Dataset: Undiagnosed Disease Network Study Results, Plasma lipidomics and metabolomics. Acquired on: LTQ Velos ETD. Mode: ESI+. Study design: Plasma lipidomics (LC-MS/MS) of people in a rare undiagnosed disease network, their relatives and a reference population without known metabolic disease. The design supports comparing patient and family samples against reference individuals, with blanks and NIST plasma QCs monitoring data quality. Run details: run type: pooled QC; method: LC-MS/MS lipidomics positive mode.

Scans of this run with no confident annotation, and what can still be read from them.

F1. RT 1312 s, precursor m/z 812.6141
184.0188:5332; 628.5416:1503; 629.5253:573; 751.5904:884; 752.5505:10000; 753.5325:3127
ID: Best ion formula, uncertain: C46H87NO8P+. This scan alone may not settle the call. Much of the strong signal is not assigned to this ion.

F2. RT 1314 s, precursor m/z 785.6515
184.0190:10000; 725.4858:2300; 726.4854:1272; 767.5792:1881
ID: Best ion formula, uncertain: C45H90N2O6P+.

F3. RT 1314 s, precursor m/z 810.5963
146.9818:10000 [C2H5NaO4P+]; 184.0733:3921; 467.2533:582 [C23H41NaO6P+]; 605.5510:5298 [C39H73O4+]; 626.5752:412; 627.5319:7002 [C39H72NaO4+]; 751.5245:2253 [C41H77NaO8P+ (C3H9N lost)]; 810.5976:900 [C44H86NNaO8P+ precursor]
ID: The ion is C44H86NNaO8P+. This scan alone may not settle the call.

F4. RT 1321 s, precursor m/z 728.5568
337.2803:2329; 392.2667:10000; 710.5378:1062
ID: The ion is C41H79NO7P+.

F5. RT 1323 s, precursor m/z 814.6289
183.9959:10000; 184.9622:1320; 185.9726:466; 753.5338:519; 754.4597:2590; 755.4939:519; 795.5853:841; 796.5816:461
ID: Best ion formula, uncertain: C46H89NO8P+. This scan alone may not settle the call.

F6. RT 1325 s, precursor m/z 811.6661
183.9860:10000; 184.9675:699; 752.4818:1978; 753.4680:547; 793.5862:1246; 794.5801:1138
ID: Best ion formula, uncertain: C47H92N2O6P+. This scan alone may not settle the call.

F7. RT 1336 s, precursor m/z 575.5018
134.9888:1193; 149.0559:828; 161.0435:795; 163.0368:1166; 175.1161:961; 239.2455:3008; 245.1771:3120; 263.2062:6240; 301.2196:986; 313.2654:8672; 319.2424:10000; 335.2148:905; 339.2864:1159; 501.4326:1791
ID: The ion is C37H67O4+. This scan alone may not settle the call. Much of the strong signal is not assigned to this ion.

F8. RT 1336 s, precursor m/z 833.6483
146.9819:1047 [C2H5NaO4P+]; 650.5846:10000; 774.5780:2842 [C44H82NNaO6P+ (C3H9N lost)]
ID: Probably SM 42:3;O2, C47H91N2O6P, as [M+Na]+.

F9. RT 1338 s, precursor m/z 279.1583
149.0232:10000 [C8H5O3+]; 166.0630:704; 184.0730:816
ID: [M+H]+ of C16H22O4; a weak lead is Dibutyl phthalate, CCCCOC(=O)c1ccccc1C(=O)OCCCC or something close to it.
Candidates for C16H22O4 [M+H]+, with the chance of each: Dibutyl phthalate, CCCCOC(=O)c1ccccc1C(=O)OCCCC 51%; Diisobutyl phthalate, CC(C)COC(=O)c1ccccc1C(=O)OCC(C)C 7%; MEHP, CCCCC(CC)COC(=O)c1ccccc1C(=O)O 5%; something else 37%

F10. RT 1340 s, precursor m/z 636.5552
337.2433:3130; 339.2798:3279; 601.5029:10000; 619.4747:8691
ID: Best ion formula, uncertain: C39H74NO5+. This scan alone may not settle the call.

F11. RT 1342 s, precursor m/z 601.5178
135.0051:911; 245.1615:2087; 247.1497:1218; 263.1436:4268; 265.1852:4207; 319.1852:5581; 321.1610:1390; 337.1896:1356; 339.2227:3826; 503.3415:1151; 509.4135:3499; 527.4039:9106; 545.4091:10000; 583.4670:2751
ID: Best ion formula, uncertain: C39H69O4+. This scan alone may not settle the call. Much of the strong signal is not assigned to this ion.

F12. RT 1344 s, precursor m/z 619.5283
95.0853:3303 [C7H11+]; 97.1010:1862 [C7H13+]; 109.1010:2649 [C8H13+]; 121.1011:1766 [C9H13+]; 123.1169:1722 [C9H15+]; 135.1168:1681 [C10H15+]; 137.1324:1154 [C10H17+]; 149.1326:1243 [C11H17+]; 263.2372:1123 [C18H31O+]; 509.4712:1087 [C36H61O+]; 527.4827:7134 [C36H63O2+ (C3H8O3 lost)]; 545.4935:7061 [C36H65O3+ (C3H6O2 lost)]; 601.5195:5176 [C39H69O4+ (H2O lost)]; 619.5297:10000 [C39H71O5+ precursor]
ID: Likely formula C39H70O5 ([M+H]+, ion C39H71O5+).

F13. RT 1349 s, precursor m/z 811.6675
184.0150:10000 [C7H7NO3P+]; 751.4932:2527; 752.5159:1050; 793.6131:2451
ID: Best ion formula, uncertain: C47H92N2O6P+.

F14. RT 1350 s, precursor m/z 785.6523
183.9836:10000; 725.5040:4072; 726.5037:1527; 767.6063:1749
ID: Best ion formula, uncertain: C45H90N2O6P+. This scan alone may not settle the call. Much of the strong signal is not assigned to this ion.

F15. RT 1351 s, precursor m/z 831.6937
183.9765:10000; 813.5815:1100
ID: Best ion formula, uncertain: C47H96N2O7P+. This scan alone may not settle the call.

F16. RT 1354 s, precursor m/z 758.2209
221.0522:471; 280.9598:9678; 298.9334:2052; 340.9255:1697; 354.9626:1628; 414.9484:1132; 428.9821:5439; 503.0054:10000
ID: Likely siloxane background ion. This scan alone may not settle the call.

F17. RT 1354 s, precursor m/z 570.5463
95.0854:2338 [C7H11+]; 97.1013:593 [C7H13+]; 107.0855:264 [C8H11+]; 109.1011:1396 [C8H13+]; 111.1172:417 [C8H15+]; 121.1012:1017 [C9H13+]; 123.1169:767 [C9H15+]; 135.1170:994 [C10H15+]; 137.1326:356 [C10H17+]; 149.1326:476 [C11H17+]; 225.2215:1375 [C15H29O+]; 254.2862:698; 272.2967:1494; 570.5480:10000 [C35H72NO4+ precursor]
ID: Best ion formula, uncertain: C35H72NO4+. This scan alone may not settle the call.

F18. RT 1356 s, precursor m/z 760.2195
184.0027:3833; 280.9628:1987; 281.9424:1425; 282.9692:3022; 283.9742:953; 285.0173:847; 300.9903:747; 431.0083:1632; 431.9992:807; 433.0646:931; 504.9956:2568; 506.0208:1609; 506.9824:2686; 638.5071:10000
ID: Likely siloxane background ion. This scan alone may not settle the call.

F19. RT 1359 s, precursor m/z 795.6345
146.9820:1530 [C2H5NaO4P+]; 612.5702:10000; 613.5747:1276; 736.5624:3928 [C41H80NNaO6P+ (C3H9N lost)]; 737.5657:514
ID: Likely formula C44H89N2O6P ([M+Na]+, ion C44H89N2NaO6P+). Likely class: Sphingolipids.

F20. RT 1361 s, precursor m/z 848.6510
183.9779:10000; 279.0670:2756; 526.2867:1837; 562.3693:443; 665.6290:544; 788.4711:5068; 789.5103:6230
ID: Best ion formula, uncertain: C50H91NO7P+. This scan alone may not settle the call. Much of the strong signal is not assigned to this ion.

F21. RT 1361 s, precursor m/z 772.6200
183.9917:10000 [C7H5O4P+•]; 504.3651:953; 631.5068:1155 [C36H72O6P+]; 712.5101:2781; 713.5203:1038
ID: Best ion formula, uncertain: C44H87NO7P+. Likely class: Glycerophospholipids.

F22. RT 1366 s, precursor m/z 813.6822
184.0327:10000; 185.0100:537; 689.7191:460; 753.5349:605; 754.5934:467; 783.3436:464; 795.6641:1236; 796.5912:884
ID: Best ion formula, uncertain: C47H94N2O6P+. This scan alone may not settle the call.

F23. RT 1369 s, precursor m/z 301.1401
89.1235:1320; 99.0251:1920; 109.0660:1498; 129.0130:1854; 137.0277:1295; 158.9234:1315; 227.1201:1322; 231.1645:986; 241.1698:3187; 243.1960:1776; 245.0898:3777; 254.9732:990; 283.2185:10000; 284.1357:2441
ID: Best ion formula, uncertain: C16H22NaO4+. This scan alone may not settle the call.

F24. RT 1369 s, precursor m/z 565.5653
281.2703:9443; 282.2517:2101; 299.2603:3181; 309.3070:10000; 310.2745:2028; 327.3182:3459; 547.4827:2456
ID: The ion is C36H73N2O2+. This scan alone may not settle the call. Much of the strong signal is not assigned to this ion.

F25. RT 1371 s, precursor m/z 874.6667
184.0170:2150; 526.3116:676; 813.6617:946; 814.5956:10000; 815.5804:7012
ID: Best ion formula, uncertain: C52H93NO7P+. This scan alone may not settle the call. Much of the strong signal is not assigned to this ion.

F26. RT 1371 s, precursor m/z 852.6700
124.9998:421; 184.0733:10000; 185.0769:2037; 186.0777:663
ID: Tentatively the lipid PC O-42:5 (C50H92NO7P, [M+H]+). What was isolated is the M+2 isotope of that ion.

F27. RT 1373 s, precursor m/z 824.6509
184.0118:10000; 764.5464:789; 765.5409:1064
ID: Best ion formula, uncertain: C48H91NO7P+. This scan alone may not settle the call.

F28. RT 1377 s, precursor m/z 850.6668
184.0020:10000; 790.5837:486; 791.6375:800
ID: Probably PC 42:3, C50H94NO8P, as [M+H-H2O]+. This scan alone may not settle the call.

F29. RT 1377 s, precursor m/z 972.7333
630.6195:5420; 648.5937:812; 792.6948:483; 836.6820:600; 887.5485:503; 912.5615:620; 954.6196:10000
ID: Best ion formula, uncertain: C54H102NO13+. Much of the strong signal is not assigned to this ion.
